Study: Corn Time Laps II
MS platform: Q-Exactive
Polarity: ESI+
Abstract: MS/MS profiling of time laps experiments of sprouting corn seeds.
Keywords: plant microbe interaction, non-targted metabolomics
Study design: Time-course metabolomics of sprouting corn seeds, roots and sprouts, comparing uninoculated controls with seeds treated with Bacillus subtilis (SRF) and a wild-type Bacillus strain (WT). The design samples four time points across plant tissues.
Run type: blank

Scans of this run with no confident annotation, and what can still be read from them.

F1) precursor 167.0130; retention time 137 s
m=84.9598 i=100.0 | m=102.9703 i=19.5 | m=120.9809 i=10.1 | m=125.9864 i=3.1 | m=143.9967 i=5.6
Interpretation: Likely inorganic or metal-containing ion. (p = 0.80)

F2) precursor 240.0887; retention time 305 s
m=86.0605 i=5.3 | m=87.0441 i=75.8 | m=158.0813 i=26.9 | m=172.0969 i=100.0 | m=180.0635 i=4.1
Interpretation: Low-mass fragments fit 158.0813 C7H12NO3+, 87.0441 C4H7O2+, 86.0605 C4H8NO+.

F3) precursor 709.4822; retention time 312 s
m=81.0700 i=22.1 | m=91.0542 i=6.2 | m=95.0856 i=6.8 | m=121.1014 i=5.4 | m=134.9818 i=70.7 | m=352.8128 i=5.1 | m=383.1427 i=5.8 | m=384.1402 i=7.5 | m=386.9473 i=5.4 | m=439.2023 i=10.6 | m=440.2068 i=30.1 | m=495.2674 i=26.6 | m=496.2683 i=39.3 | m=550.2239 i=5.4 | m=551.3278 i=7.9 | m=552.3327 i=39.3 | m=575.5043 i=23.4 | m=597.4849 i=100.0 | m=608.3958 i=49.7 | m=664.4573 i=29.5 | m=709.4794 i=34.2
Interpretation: Ion formula probably C40H70O8P+. This scan alone may not settle the call. Some main peaks are unassigned, so the spectrum may be mixed.

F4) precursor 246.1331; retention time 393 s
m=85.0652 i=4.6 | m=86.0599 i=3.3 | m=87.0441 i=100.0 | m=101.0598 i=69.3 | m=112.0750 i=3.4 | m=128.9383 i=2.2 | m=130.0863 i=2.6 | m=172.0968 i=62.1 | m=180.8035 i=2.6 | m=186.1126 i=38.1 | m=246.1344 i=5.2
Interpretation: Ion C11H20NO5+, likely [M+H]+ of C11H19NO5; structure open. (p = 0.90).
Peak formulas, by exact mass: 85.0652: C5H9O+; 87.0441: C4H7O2+; 101.0598: C5H9O2+; 172.0968: C8H14NO3+; 186.1126: C9H16NO3+; 246.1344: C11H20NO5+ (precursor)
Candidates for C11H19NO5 [M+H]+, with the chance of each: CCC(=O)OCCN(CCOC(C)=O)C(C)=O (in silico): 14%; CCC(=O)N(CCOC(C)=O)CCOC(C)=O (in silico): 5%; none of these: 81%

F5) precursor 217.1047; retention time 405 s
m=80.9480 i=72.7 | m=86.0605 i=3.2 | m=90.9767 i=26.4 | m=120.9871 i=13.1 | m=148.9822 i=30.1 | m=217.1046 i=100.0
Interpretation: Likely inorganic or metal-containing ion. This scan alone may not settle the call. (p = 0.78)

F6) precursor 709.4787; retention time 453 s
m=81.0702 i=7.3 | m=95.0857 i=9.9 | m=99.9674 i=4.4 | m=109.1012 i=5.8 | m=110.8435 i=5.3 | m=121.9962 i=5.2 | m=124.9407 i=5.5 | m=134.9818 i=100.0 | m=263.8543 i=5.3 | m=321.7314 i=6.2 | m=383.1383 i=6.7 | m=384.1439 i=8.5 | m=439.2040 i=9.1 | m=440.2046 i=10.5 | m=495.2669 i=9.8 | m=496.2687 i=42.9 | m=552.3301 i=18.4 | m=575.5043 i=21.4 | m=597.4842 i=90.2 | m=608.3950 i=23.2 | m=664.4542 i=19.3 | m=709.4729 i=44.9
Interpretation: Ion C38H71NaO8P+, likely [M+Na]+ of C38H71O8P; structure open. (p = 0.92).
Peak formulas, by exact mass: 81.0702: C6H9+; 95.0857: C7H11+; 109.1012: C8H13+; 134.9818: CH5NaO4P+; 575.5043: C37H67O4+; 709.4729: C38H71NaO8P+ (precursor)
Candidates for C38H71O8P [M+Na]+, with the chance of each: CCCCCC=CCC=CCCCCCCCC(=O)OC(COC(=O)CCCCCCCCCCCCCCC)COP(=O)(O)OC: 30%; CCCC=CCC=CCCCCCCCC(=O)OC(COC(=O)CCCCCCCCCCCCCCCCC)COP(=O)(O)OC: 5%; CCCCCCC=CCC=CCCCCCCCC(=O)OC(COC(=O)CCCCCCCCCCCCCC)COP(=O)(O)OC: 5%; CCCCC=CCCCCCCCC(=O)OCC(COP(=O)(O)OC)OC(=O)CCCCCCCCCC=CCCCCCCCC: 4%; CCCCC=CCC=CCCCCCCCC(=O)OC(COC(=O)CCCCCCCCCCCCCCCC)COP(=O)(O)OC: 3%; none of these: 53%

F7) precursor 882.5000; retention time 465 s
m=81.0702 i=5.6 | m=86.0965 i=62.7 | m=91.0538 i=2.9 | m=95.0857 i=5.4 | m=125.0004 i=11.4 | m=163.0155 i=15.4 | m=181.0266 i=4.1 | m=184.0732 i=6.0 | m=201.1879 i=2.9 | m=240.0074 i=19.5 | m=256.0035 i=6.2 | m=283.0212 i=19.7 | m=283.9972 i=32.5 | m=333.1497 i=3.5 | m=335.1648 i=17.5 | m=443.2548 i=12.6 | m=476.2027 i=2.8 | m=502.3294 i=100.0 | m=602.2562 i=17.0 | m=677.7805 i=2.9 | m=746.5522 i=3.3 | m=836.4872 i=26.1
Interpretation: Low-mass fragments fit 95.0857 C7H11+, 86.0965 C5H12N+, 81.0702 C6H9+.
